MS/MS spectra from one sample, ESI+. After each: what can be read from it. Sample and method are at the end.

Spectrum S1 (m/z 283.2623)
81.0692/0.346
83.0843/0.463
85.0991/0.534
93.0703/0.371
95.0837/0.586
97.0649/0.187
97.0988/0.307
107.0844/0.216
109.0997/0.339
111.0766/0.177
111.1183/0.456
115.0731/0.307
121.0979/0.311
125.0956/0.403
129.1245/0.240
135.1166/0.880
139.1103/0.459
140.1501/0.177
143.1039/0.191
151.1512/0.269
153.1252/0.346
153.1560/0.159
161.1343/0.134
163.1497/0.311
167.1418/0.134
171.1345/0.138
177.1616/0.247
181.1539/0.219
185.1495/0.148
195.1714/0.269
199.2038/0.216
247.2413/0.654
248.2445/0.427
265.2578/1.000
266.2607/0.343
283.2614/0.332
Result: The ion is C18H35O2+. Much of the strong signal is not assigned to this ion. RT = 10.1 min

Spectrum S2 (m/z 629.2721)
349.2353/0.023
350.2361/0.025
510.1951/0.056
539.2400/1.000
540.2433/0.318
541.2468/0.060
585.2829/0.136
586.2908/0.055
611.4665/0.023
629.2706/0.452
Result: C36H38N4NaO5+; most likely C36H38N4O5 as [M+Na]+. No structure assigned. (p = 0.72). RT = 10.2 min

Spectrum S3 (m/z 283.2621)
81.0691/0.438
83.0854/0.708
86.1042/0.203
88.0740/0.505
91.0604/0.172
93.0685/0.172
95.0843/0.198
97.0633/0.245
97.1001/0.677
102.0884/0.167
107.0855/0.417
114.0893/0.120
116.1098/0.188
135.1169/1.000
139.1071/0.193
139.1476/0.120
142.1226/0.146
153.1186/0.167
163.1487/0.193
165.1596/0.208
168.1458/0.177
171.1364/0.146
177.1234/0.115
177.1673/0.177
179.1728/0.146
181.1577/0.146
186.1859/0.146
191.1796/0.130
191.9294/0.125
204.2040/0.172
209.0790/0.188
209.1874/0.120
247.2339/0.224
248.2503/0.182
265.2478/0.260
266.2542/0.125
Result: The ion is C18H35O2+. RT = 10.2 min

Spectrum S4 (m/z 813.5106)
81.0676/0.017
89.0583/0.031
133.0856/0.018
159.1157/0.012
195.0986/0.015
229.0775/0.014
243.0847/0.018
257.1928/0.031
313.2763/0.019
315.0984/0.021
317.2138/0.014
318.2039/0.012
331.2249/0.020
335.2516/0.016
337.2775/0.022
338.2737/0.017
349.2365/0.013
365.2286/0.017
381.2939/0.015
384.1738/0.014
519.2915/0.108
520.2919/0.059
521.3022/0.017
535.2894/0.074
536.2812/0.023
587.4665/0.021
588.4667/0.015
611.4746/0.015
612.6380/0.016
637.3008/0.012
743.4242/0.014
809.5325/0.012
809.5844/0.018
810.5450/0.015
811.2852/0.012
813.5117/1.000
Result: Best ion formula, uncertain: C45H74NaO11+. A better scan would help confirm this. (p = 0.80). RT = 10.2 min

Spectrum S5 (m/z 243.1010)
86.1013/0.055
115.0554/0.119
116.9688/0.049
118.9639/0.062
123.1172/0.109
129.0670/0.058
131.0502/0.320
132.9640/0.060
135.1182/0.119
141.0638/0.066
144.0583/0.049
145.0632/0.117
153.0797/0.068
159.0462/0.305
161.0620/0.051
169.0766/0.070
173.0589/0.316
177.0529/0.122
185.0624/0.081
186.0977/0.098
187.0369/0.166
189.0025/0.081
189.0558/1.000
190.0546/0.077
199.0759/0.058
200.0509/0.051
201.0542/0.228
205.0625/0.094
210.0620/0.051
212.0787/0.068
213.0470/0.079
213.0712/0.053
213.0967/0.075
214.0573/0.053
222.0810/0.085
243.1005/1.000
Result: The ion is C15H15O3+. RT = 10.2 min

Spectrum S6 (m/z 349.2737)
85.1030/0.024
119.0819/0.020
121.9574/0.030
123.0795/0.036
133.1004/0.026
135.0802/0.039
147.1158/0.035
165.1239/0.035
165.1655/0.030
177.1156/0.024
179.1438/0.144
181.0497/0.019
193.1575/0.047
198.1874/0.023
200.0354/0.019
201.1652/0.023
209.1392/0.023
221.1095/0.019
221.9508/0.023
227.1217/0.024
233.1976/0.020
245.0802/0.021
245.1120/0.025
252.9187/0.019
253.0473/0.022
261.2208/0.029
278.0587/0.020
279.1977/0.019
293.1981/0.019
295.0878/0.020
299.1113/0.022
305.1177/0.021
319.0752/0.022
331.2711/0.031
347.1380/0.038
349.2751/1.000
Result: By mass alone: 147.1158 C11H15+, 135.0802 C9H11O+, 133.1004 C10H13+. RT = 10.2 min

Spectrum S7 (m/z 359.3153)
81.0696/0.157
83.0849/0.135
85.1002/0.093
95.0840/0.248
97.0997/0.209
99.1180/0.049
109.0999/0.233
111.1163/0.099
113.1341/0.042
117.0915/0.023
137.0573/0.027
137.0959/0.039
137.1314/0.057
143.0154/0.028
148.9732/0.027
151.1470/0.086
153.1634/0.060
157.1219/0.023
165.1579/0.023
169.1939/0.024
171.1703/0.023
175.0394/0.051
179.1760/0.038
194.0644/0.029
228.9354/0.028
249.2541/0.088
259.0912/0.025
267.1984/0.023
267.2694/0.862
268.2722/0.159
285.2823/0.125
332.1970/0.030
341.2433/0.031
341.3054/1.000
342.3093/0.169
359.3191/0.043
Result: The ion is C21H43O4+. A better scan would help confirm this. RT = 10.3 min

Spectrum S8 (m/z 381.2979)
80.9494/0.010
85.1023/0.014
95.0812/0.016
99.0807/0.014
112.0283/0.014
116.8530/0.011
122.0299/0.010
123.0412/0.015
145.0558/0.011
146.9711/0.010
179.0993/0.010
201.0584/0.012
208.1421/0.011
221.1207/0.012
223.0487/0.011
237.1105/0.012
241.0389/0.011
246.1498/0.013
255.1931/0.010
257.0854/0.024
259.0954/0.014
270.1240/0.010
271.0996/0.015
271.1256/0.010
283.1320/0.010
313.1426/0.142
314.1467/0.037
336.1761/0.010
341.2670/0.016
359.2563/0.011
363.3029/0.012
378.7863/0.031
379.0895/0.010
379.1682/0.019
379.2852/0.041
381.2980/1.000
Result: The ion is C21H42NaO4+. Another ion of the same compound would help confirm this. RT = 10.3 min

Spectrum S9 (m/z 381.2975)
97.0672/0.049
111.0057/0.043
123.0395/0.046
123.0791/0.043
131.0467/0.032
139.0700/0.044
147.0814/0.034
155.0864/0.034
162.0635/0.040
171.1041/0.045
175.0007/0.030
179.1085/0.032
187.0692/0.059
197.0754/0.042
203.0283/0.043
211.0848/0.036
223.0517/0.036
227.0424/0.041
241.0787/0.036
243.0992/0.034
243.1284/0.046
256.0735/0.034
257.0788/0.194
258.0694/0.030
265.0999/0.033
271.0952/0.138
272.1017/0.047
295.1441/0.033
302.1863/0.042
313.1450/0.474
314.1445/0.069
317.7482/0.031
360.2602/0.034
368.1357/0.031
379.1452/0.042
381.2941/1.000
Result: The ion is C21H42NaO4+. Another ion of the same compound would help confirm this. RT = 10.3 min

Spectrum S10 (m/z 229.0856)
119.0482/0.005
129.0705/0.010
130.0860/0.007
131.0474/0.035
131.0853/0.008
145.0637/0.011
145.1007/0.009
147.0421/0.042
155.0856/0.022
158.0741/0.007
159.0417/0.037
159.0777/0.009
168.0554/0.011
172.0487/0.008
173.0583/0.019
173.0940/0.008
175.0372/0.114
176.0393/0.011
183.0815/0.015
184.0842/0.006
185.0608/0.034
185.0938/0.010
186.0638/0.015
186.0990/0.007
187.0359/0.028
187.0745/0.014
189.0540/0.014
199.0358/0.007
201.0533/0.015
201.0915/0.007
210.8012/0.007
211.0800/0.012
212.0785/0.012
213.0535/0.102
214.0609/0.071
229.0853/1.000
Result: Best ion formula, uncertain: C14H13O3+. This spectrum alone may not be enough to confirm it. (p = 0.62). RT = 10.3 min.
Candidates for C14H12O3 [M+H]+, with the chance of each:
- Seselin, CC1(C)C=Cc2c(ccc3ccc(=O)oc23)O1 (0.10)
- Xanthyletin, CC1(C)C=Cc2cc3ccc(=O)oc3cc2O1 (0.06)
- something else (0.84)

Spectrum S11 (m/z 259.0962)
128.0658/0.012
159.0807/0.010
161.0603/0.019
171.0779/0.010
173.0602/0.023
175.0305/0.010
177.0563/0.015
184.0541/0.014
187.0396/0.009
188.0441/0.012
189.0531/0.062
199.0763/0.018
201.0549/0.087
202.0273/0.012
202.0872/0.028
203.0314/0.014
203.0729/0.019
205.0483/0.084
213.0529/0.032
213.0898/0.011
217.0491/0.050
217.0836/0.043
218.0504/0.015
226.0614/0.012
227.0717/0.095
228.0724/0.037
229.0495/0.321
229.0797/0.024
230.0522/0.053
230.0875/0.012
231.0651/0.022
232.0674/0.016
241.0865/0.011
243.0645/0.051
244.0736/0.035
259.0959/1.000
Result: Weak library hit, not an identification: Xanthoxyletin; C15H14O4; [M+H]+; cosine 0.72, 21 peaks. Candidate ion formulas, none certain: C15H15O4+, score 0.94. Precursor loses C3H6 to 217.0491. RT = 10.3 min

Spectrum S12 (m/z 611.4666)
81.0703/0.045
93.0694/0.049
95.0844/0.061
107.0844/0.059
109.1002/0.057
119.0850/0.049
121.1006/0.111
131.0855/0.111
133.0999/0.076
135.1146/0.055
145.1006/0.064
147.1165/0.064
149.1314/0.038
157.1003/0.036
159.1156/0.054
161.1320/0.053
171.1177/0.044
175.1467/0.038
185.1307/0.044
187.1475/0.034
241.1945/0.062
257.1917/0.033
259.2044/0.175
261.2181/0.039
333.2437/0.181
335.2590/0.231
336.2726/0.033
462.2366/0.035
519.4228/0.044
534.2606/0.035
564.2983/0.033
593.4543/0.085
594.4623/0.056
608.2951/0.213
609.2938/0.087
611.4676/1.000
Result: The ion is C39H63O5+. A better scan would help confirm this. (p = 0.92). RT = 10.3 min

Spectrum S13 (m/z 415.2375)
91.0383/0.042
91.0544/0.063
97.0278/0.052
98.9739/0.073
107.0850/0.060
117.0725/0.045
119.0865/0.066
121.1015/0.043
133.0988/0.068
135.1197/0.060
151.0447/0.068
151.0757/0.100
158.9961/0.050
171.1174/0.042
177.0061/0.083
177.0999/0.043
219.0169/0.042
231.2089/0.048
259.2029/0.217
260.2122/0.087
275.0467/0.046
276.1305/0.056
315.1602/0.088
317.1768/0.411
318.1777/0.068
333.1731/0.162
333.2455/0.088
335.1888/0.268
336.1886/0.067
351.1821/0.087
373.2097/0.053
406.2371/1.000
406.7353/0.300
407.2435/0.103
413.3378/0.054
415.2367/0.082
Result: By mass alone: 107.0850 C8H11+, 91.0544 C7H7+. RT = 10.4 min

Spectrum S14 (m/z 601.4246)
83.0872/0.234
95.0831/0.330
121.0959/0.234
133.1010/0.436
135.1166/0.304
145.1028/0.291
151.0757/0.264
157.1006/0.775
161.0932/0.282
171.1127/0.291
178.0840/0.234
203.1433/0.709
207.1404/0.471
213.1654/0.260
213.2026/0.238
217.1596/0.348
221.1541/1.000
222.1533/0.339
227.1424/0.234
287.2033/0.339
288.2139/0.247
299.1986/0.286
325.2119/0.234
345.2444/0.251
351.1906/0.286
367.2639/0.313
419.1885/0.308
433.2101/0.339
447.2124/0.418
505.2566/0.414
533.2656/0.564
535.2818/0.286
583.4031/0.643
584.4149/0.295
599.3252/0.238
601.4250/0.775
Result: The ion is C40H57O4+. A better scan would help confirm this. Much of the strong signal is not assigned to this ion. RT = 10.4 min

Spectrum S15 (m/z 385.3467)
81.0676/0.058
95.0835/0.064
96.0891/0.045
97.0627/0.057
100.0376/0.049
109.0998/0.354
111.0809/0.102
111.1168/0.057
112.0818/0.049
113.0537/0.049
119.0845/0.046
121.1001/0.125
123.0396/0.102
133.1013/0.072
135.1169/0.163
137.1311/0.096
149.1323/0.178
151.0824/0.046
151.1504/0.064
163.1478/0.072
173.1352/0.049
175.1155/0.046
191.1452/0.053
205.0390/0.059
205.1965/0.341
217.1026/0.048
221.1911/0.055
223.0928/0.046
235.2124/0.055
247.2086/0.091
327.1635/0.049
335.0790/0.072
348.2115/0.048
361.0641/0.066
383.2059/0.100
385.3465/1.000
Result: Best ion formula, uncertain: C27H45O+. RT = 10.5 min

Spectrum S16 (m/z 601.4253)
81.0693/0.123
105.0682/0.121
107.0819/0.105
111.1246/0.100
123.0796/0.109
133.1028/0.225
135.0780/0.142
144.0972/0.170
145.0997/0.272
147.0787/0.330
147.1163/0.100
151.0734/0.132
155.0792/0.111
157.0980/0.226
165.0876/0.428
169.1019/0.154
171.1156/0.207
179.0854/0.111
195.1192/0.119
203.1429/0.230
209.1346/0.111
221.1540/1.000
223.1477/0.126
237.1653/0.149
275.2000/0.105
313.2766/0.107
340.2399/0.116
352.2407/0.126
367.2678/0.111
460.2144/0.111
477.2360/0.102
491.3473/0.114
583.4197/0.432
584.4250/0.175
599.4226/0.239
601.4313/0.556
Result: By mass alone: 171.1156 C13H15+, 147.1163 C11H15+, 81.0693 C6H9+. RT = 10.5 min

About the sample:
Source: Citrus sinensis
Mass spectrometer: maXis 4G
Preparation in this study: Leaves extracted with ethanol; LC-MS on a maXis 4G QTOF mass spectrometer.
Method: maXis 4G LC-MS
Material: leaf
Extract: ethanol
Dataset: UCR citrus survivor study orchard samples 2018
